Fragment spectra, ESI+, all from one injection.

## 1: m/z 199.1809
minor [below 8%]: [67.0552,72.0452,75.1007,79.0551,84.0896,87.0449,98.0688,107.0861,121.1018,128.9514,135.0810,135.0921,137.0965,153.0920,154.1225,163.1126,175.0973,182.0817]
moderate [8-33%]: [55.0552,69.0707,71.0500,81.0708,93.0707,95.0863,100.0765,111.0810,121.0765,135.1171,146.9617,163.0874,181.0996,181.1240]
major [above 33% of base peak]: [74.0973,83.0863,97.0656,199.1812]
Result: Ion formula probably C11H23N2O+. (p = 0.59). RT 576 s.
Peak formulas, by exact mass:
- m/z 55.0552 C4H7+ (loss of C7H16N2O)
- m/z 67.0552 C5H7+ (loss of C6H16N2O)
- m/z 69.0707 C5H9+ (loss of C6H14N2O)
- m/z 71.0500 C4H7O+ (loss of C7H16N2)
- m/z 72.0452 C3H6NO+ (loss of C8H17N)
- m/z 74.0973 C4H12N+ (loss of C7H11NO)
- m/z 79.0551 C6H7+ (loss of C5H16N2O)
- m/z 81.0708 C6H9+ (loss of C5H14N2O)
- m/z 83.0863 C6H11+ (loss of C5H12N2O)
- m/z 93.0707 C7H9+ (loss of C4H14N2O)
- m/z 95.0863 C7H11+ (loss of C4H12N2O)
- m/z 97.0656 C6H9O+ (loss of C5H14N2)
- m/z 100.0765 C5H10NO+ (loss of C6H13N)
- m/z 107.0861 C8H11+ (loss of C3H12N2O)
- m/z 111.0810 C7H11O+ (loss of C4H12N2)
- m/z 121.1018 C9H13+ (loss of C2H10N2O)
- m/z 135.1171 C10H15+ (loss of CH8N2O)
- m/z 154.1225 C9H16NO+ (loss of C2H7N)
- m/z 199.1812 C11H23N2O+ precursor

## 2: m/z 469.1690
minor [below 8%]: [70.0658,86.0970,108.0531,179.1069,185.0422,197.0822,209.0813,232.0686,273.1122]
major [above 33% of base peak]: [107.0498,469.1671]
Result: Small ions: 107.0498 C7H7O+, 86.0970 C5H12N+. No formula scored well. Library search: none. RT 578 s.

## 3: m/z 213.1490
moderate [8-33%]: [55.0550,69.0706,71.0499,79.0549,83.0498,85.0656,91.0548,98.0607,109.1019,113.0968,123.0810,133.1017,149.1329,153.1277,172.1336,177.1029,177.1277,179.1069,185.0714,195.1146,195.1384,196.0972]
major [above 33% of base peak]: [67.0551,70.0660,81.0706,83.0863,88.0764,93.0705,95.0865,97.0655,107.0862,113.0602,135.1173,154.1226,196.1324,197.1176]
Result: Losses from the precursor: H2O to 195.1384, 2 H2O to 177.1277, C2H4O2 to 153.1277, CH2O2 + H2O to 149.1329. Small ions: 149.1329 C11H17+, 135.1173 C10H15+, 123.0810 C8H11O+, 113.0968 C7H13O+, 113.0602 C6H9O2+, 109.1019 C8H13+, 107.0862 C8H11+, 97.0655 C6H9O+, 95.0865 C7H11+, 93.0705 C7H9+, 85.0656 C5H9O+, 83.0863 C6H11+, 83.0498 C5H7O+, 81.0706 C6H9+, 79.0549 C6H7+, 71.0499 C4H7O+, 69.0706 C5H9+. No formula scored well. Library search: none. RT 579 s.

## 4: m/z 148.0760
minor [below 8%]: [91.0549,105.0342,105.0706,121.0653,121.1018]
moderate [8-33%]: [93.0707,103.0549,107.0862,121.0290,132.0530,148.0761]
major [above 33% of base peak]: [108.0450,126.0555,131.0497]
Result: Ion formula C9H10NO+; adduct and structure open. (p = 0.97). RT 575 s.
Peak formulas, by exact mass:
- m/z 93.0707 C7H9+ (loss of C2HNO)
- m/z 103.0549 C8H7+ (loss of CH3NO)
- m/z 105.0342 C7H5O+ (loss of C2H5N)
- m/z 105.0706 C8H9+ (loss of HNCO)
- m/z 108.0450 C6H6NO+ (loss of C3H4)
- m/z 131.0497 C9H7O+ (loss of NH3)
- m/z 148.0761 C9H10NO+ precursor
Possible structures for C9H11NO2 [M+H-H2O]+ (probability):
- 2-ethoxybenzamide, CCOc1ccccc1C(N)=O (0.21)
- other (0.79)

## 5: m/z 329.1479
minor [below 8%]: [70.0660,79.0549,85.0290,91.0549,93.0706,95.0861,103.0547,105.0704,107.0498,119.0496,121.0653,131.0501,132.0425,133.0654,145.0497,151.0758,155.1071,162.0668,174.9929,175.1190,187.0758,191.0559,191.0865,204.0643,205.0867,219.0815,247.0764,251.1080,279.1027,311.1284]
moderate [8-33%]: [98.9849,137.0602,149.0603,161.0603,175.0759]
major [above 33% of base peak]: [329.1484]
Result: C16H22N2NaO4+; most likely C16H22N2O4 as [M+Na]+. No structure assigned. Likely class: Carboxylic acids and derivatives. Another ion of the same compound would help confirm this. (p = 0.82). RT 575 s.
Peak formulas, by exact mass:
- m/z 70.0660 C4H8N+
- m/z 79.0549 C6H7+
- m/z 85.0290 C4H5O2+
- m/z 91.0549 C7H7+
- m/z 93.0706 C7H9+
- m/z 95.0861 C7H11+
- m/z 103.0547 C8H7+
- m/z 105.0704 C8H9+
- m/z 107.0498 C7H7O+
- m/z 119.0496 C8H7O+
- m/z 121.0653 C8H9O+
- m/z 131.0501 C9H7O+ (loss of C7H15N2NaO3)
- m/z 132.0425 C6H7NNaO+ (loss of C10H15NO3)
- m/z 133.0654 C9H9O+ (loss of C7H13N2NaO3)
- m/z 137.0602 C8H9O2+ (loss of C8H13N2NaO2)
- m/z 145.0497 C6H9O4+ (loss of C10H13N2Na)
- m/z 149.0603 C9H9O2+ (loss of C7H13N2NaO2)
- m/z 151.0758 C9H11O2+ (loss of C7H11N2NaO2)
- m/z 155.1071 C9H15O2+ (loss of C7H7N2NaO2)
- m/z 161.0603 C10H9O2+ (loss of C6H13N2NaO2)
- m/z 175.0759 C11H11O2+ (loss of C5H11N2NaO2)
- m/z 187.0758 C12H11O2+ (loss of C4H11N2NaO2)
- m/z 191.0559 C8H10NNaO3+•
- m/z 191.0865 C15H11+ (loss of CH11N2NaO4)
- m/z 204.0643 C9H11NNaO3+ (loss of C7H11NO)
- m/z 205.0867 C12H13O3+ (loss of C4H9N2NaO)
- m/z 329.1484 C16H22N2NaO4+ precursor

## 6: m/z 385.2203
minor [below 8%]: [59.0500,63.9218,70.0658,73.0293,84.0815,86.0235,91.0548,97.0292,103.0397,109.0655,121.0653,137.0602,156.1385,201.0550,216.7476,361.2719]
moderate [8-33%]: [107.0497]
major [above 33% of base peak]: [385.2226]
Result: Small ions: 121.0653 C8H9O+, 109.0655 C7H9O+, 107.0497 C7H7O+, 103.0397 C4H7O3+, 97.0292 C5H5O2+, 91.0548 C7H7+, 84.0815 C5H10N+, 70.0658 C4H8N+. No formula scored well. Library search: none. RT 577 s.

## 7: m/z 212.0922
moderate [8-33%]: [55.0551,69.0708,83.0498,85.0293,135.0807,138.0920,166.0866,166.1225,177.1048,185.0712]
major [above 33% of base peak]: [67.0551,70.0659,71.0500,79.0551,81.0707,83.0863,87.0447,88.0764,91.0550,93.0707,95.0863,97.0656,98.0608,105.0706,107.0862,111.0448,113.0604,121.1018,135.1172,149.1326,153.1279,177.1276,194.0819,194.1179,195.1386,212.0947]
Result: Losses from the precursor: H2O to 194.0819, CH2O2 to 166.0866, C2H2O3 to 138.0920, C5H7NO3 to 83.0498. Small ions: 138.0920 C8H12NO+, 135.0807 C9H11O+, 113.0604 C6H9O2+, 111.0448 C6H7O2+, 107.0862 C8H11+, 105.0706 C8H9+, 98.0608 C5H8NO+, 97.0656 C6H9O+, 95.0863 C7H11+, 93.0707 C7H9+, 91.0550 C7H7+, 88.0764 C4H10NO+, 87.0447 C4H7O2+, 85.0293 C4H5O2+, 83.0863 C6H11+, 83.0498 C5H7O+, 81.0707 C6H9+, 79.0551 C6H7+, 71.0500 C4H7O+, 70.0659 C4H8N+. No formula scored well. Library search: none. RT 577 s.

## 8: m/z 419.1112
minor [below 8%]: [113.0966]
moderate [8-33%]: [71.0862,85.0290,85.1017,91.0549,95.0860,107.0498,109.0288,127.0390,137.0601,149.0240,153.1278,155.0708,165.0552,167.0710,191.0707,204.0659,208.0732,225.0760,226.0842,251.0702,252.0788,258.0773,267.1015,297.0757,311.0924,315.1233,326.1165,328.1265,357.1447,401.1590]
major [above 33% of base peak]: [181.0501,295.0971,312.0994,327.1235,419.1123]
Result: Small ions: 155.0708 C8H11O3+, 153.1278 C10H17O+, 113.0966 C7H13O+, 109.0288 C6H5O2+, 107.0498 C7H7O+, 95.0860 C7H11+, 91.0549 C7H7+, 85.1017 C6H13+, 85.0290 C4H5O2+, 71.0862 C5H11+. No formula scored well. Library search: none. RT 574 s.

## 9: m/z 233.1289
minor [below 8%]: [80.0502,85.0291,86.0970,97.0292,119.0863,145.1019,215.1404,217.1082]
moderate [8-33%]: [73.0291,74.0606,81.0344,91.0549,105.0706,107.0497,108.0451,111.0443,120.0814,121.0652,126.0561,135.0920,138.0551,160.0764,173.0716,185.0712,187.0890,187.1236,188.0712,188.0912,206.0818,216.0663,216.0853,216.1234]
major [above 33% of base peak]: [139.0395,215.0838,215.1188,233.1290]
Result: Ion formula probably C13H17N2O2+. (p = 0.77). RT 579 s.
Peak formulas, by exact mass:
- m/z 73.0291 C3H5O2+ (loss of C10H12N2)
- m/z 74.0606 C3H8NO+ (loss of C10H9NO)
- m/z 80.0502 C5H6N+ (loss of C8H11NO2)
- m/z 81.0344 C5H5O+ (loss of C8H12N2O)
- m/z 85.0291 C4H5O2+ (loss of C9H12N2)
- m/z 86.0970 C5H12N+ (loss of C8H5NO2)
- m/z 91.0549 C7H7+ (loss of C6H10N2O2)
- m/z 97.0292 C5H5O2+ (loss of C8H12N2)
- m/z 105.0706 C8H9+ (loss of C5H8N2O2)
- m/z 107.0497 C7H7O+ (loss of C6H10N2O)
- m/z 108.0451 C6H6NO+ (loss of C7H11NO)
- m/z 111.0443 C6H7O2+ (loss of C7H10N2)
- m/z 119.0863 C9H11+ (loss of C4H6N2O2)
- m/z 120.0814 C8H10N+ (loss of C5H7NO2)
- m/z 121.0652 C8H9O+ (loss of C5H8N2O)
- m/z 126.0561 C6H8NO2+ (loss of C7H9N)
- m/z 135.0920 C8H11N2+ (loss of C5H6O2)
- m/z 138.0551 C7H8NO2+ (loss of C6H9N)
- m/z 145.1019 C11H13+ (loss of C2H4N2O2)
- m/z 160.0764 C10H10NO+ (loss of C3H7NO)
- m/z 173.0716 C10H9N2O+ (loss of C3H8O)
- m/z 185.0712 C11H9N2O+ (loss of C2H8O)
- m/z 187.1236 C12H15N2+ (loss of CH2O2)
- m/z 188.0712 C11H10NO2+ (loss of C2H7N)
- m/z 215.1188 C13H15N2O+ (loss of H2O)
- m/z 233.1290 C13H17N2O2+ precursor

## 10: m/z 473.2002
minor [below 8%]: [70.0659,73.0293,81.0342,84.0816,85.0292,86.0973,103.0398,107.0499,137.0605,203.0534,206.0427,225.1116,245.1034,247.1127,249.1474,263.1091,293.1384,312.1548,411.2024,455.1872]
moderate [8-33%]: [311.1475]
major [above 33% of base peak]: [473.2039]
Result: Losses from the precursor: C6H10O5 to 311.1475. Small ions: 137.0605 C8H9O2+, 107.0499 C7H7O+, 103.0398 C4H7O3+, 86.0973 C5H12N+, 84.0816 C5H10N+, 70.0659 C4H8N+. No formula scored well. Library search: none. RT 577 s.

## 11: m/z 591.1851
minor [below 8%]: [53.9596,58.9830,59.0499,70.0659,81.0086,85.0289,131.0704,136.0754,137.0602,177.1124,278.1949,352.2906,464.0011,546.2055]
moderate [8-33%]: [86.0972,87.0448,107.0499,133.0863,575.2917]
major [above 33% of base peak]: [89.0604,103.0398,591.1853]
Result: Small ions: 133.0863 C6H13O3+, 107.0499 C7H7O+, 103.0398 C4H7O3+, 89.0604 C4H9O2+, 87.0448 C4H7O2+, 86.0972 C5H12N+, 70.0659 C4H8N+. No formula scored well. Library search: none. RT 576 s.

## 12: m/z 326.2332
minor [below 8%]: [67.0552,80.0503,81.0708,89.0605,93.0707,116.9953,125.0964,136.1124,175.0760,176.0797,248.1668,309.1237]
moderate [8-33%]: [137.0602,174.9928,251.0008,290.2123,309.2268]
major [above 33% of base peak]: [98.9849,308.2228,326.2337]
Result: C18H32NO4+; most likely C18H31NO4 as [M+H]+. No structure assigned. RT 578 s.

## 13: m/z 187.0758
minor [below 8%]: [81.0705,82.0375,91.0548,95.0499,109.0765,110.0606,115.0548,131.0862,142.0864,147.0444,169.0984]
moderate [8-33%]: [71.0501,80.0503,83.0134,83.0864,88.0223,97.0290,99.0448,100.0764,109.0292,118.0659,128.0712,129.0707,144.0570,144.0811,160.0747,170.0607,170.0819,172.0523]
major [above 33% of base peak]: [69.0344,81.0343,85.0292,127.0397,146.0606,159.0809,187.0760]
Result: Ion formula probably C12H11O2+. (p = 0.79). RT 576 s.
Peak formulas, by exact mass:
- m/z 69.0344 C4H5O+ (loss of C8H6O)
- m/z 71.0501 C4H7O+ (loss of C8H4O)
- m/z 81.0343 C5H5O+ (loss of C7H6O)
- m/z 83.0134 C4H3O2+ (loss of C8H8)
- m/z 85.0292 C4H5O2+ (loss of C8H6)
- m/z 91.0548 C7H7+ (loss of C5H4O2)
- m/z 95.0499 C6H7O+ (loss of C6H4O)
- m/z 97.0290 C5H5O2+ (loss of C7H6)
- m/z 99.0448 C5H7O2+ (loss of C7H4)
- m/z 109.0292 C6H5O2+ (loss of C6H6)
- m/z 115.0548 C9H7+ (loss of C3H4O2)
- m/z 129.0707 C10H9+ (loss of C2H2O2)
- m/z 131.0862 C10H11+ (loss of C2O2)
- m/z 144.0570 C10H8O+•
- m/z 147.0444 C9H7O2+ (loss of C3H4)
- m/z 159.0809 C11H11O+ (loss of CO)
- m/z 187.0760 C12H11O2+ precursor

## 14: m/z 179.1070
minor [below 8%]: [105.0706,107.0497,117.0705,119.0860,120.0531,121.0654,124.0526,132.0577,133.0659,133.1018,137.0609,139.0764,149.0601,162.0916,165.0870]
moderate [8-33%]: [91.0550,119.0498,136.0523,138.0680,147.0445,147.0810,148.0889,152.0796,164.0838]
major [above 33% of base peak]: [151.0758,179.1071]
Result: C11H15O2+; most likely C11H14O2 as [M+H]+. No structure assigned. (p = 0.74). RT 575 s.
Peak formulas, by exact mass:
- m/z 91.0550 C7H7+ (loss of C4H8O2)
- m/z 105.0706 C8H9+ (loss of C3H6O2)
- m/z 119.0498 C8H7O+ (loss of C3H8O)
- m/z 119.0860 C9H11+ (loss of C2H4O2)
- m/z 121.0654 C8H9O+ (loss of C3H6O)
- m/z 136.0523 C8H8O2+•
- m/z 137.0609 C8H9O2+ (loss of C3H6)
- m/z 138.0680 C8H10O2+•
- m/z 139.0764 C8H11O2+ (loss of C3H4)
- m/z 147.0810 C10H11O+ (loss of CH4O)
- m/z 149.0601 C9H9O2+ (loss of C2H6)
- m/z 151.0758 C9H11O2+ (loss of C2H4)
- m/z 164.0838 C10H12O2+•
- m/z 179.1071 C11H15O2+ precursor
Possible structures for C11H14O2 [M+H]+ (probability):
- Methyl isoeugenol, CC=Cc1ccc(OC)c(OC)c1 (0.28)
- other (0.72)

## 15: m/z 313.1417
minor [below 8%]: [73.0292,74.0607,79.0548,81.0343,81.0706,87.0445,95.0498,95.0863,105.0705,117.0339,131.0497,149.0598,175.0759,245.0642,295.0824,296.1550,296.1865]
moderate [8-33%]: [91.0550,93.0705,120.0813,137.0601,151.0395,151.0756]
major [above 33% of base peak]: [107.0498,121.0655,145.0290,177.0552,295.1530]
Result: Small ions: 151.0395 C8H7O3+, 121.0655 C8H9O+, 120.0813 C8H10N+, 117.0339 C8H5O+, 107.0498 C7H7O+, 95.0863 C7H11+, 93.0705 C7H9+, 91.0550 C7H7+, 73.0292 C3H5O2+. Candidate ion formulas, none certain: C12H26O7P+ (score 0.34, explains 79%); C17H22NaO4+ (score 0.10, explains 79%). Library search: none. RT 578 s.

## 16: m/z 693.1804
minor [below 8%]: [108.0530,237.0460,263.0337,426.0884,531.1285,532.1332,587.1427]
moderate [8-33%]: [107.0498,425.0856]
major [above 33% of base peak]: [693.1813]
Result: Losses from the precursor: C6H10O5 to 531.1285. Small ions: 107.0498 C7H7O+. No formula scored well. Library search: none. RT 577 s.

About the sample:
Organism or sample type: Cyrtopodium glutiniferum
Acquired on: Q Exactive Plus
Preparation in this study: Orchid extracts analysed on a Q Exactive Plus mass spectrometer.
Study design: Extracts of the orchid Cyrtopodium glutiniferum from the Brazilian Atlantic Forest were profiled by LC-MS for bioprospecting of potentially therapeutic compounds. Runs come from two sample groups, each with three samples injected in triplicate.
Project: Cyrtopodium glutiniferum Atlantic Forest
